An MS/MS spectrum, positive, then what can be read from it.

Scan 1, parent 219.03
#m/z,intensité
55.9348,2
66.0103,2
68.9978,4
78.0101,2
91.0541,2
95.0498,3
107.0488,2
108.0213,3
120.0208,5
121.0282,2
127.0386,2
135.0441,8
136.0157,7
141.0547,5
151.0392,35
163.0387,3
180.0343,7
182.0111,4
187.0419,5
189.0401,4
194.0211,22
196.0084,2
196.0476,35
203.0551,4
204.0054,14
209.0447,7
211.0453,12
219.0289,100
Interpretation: Low-mass fragments fit 141.0547 C7H9O3+, 121.0282 C7H5O2+, 107.0488 C7H7O+, 91.0541 C7H7+. Retention time: 3.1 min.

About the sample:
Organism or sample type: Penicillium glabrum
Acquired on: Q Exactive Plus
Preparation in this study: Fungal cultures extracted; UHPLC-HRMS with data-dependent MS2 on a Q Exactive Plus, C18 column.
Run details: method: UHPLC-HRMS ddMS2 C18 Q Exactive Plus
Data set: environmental fungi dataset 01
Keywords: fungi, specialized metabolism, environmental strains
